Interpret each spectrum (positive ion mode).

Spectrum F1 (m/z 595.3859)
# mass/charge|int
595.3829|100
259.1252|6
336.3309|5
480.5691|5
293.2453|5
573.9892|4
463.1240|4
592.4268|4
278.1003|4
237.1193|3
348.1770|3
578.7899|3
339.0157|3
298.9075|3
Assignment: Tentative composition C31H56NaO9+. Another ion of the same compound would help confirm this. RT 8.2 min.

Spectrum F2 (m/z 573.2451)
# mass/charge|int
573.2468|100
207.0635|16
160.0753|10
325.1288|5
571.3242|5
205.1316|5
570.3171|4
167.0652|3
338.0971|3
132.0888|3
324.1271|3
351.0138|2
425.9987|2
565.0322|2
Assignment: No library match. Formula: undetermined. RT 2.4 min.

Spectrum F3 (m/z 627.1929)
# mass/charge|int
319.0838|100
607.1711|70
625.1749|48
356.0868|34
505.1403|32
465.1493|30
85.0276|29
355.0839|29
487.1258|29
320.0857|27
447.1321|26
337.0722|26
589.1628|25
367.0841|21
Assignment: Tentatively COc1ccc(C2Oc3cc(OC4OC(CO)C(O)C(O)C4OC4OC(C)C(O)C(O)C4O)cc(O)c3C(=O)C2O)cc1O or a related isomer (C28H34O16, [M+H]+). RT 1.9 min.
Peaks: 85.0276: C4H5O2+; 319.0838: C9H19O12+; 337.0722: C19H13O6+; 355.0839: C12H19O12+; 367.0841: C13H19O12+; 447.1321: C15H27O15+; 465.1493: C26H25O8+; 487.1258: C17H27O16+
Possible structures for C28H34O16 [M+H]+ (probability): COc1ccc(C2Oc3cc(OC4OC(CO)C(O)C(O)C4OC4OC(C)C(O)C(O)C4O)cc(O)c3C(=O)C2O)cc1O: 18%; COc1cc(C2Oc3cc(O)cc(O)c3C(=O)C2OC2OC(COC3OC(C)C(O)C(O)C3O)C(O)C(O)C2O)ccc1O: 13%; COc1cc(O)c2c(c1)OC(c1ccc(O)c(O)c1)C(OC1OC(COC3OC(C)C(O)C(O)C3O)C(O)C(O)C1O)C2=O (in silico): 3%; not listed: 66%

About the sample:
Source: Citrus sinensis
Instrument: maXis 4G
Preparation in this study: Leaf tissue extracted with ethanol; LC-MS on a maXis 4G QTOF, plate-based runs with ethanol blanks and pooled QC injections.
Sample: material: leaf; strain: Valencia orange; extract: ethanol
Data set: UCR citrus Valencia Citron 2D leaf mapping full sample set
